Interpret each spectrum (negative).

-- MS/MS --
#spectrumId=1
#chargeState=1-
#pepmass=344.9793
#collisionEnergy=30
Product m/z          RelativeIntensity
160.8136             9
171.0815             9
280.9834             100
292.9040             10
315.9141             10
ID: Reads as inorganic or metal-containing ion. Confidence 0.65. Eluted at 10.7 min.

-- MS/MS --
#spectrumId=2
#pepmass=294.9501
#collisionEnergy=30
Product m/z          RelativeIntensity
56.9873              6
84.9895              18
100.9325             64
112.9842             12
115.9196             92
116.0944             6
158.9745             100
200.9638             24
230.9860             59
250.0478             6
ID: Reads as inorganic or metal-containing ion. Confidence 0.80. Eluted at 10.7 min.

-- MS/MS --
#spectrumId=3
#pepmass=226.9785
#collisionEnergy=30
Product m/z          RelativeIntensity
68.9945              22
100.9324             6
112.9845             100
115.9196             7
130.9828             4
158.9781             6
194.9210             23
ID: Reads as inorganic or metal-containing ion. A better scan would help confirm this. Confidence 0.78. Eluted at 10.7 min.

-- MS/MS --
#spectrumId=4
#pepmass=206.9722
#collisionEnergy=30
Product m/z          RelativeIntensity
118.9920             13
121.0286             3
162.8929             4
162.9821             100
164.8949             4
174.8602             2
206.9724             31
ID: Reads as inorganic or metal-containing ion. Confidence 0.80. Eluted at 10.7 min.

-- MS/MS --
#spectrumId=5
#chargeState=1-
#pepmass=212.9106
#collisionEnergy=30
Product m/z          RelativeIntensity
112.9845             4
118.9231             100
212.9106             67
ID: Reads as inorganic or metal-containing ion. Confidence 0.80. Eluted at 10.7 min.

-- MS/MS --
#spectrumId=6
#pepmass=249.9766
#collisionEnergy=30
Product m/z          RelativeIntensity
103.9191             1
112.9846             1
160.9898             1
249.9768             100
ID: Reads as inorganic or metal-containing ion. A better scan would help confirm this. Confidence 0.78. Eluted at 10.7 min.

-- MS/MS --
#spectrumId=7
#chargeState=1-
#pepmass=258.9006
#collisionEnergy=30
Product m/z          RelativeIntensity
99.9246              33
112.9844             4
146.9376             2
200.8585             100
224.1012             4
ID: Reads as inorganic or metal-containing ion. Confidence 0.80. Eluted at 10.7 min.

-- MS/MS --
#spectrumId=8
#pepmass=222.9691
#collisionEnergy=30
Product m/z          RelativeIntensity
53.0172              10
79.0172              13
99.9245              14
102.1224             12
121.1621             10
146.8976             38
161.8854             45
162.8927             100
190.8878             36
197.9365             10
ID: Reads as inorganic or metal-containing ion. Confidence 0.80. Eluted at 10.7 min.

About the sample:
Acquired on: Thermo Q Exactive HF-X Orbitrap
Run type: pooled QC
Method: reversed phase C30, polarity switching
Sample: sec fraction: QC Pool; sample source: Plasma VLDL Fraction; chromatography: Reversed phase; Thermo Accucore C30 (150 x 2.1 mm, 2.6 µm); material: Blood (plasma)
Project: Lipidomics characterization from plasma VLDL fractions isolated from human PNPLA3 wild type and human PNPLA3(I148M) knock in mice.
